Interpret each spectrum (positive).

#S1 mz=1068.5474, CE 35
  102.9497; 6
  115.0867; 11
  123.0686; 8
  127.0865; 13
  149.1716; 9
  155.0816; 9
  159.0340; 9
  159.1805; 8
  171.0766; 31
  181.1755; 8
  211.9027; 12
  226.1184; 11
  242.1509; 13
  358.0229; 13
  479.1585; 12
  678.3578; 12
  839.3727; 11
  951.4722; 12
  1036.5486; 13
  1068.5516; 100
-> Fragments with one fitting formula: 171.0766 C7H11N2O3+, 155.0816 C7H11N2O2+, 127.0865 C6H11N2O+, 115.0867 C5H11N2O+. No confident formula. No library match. Eluted at 1.6 min.

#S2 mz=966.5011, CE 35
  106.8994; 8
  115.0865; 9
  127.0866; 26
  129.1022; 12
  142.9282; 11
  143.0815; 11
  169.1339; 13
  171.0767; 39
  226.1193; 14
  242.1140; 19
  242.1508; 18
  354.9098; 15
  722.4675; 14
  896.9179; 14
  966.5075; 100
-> Fragments with one fitting formula: 171.0767 C7H11N2O3+, 169.1339 C9H17N2O+, 143.0815 C6H11N2O2+, 129.1022 C6H13N2O+, 127.0866 C6H11N2O+, 115.0865 C5H11N2O+. No confident formula. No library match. Eluted at 1.6 min.

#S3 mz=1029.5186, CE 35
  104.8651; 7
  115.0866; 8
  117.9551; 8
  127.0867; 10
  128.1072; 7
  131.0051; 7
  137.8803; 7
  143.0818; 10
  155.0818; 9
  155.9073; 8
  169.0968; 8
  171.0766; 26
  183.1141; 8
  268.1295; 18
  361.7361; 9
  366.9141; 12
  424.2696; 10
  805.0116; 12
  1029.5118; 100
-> Fragments with one fitting formula: 171.0766 C7H11N2O3+, 155.0818 C7H11N2O2+, 143.0818 C6H11N2O2+, 128.1072 C7H14NO+, 127.0867 C6H11N2O+, 115.0866 C5H11N2O+. No confident formula. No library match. Eluted at 1.6 min.

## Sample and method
Source: Homo sapiens
Mass spectrometer: Obitrap ID-X Tribrid
Sample: method: reversed-phase C18, positive ESI, lipidomics; material: tibial bone; time: 2-10 days (fresh, pre-placement); clinical group: deceased body donor; decomposition stage: Fresh
Dataset: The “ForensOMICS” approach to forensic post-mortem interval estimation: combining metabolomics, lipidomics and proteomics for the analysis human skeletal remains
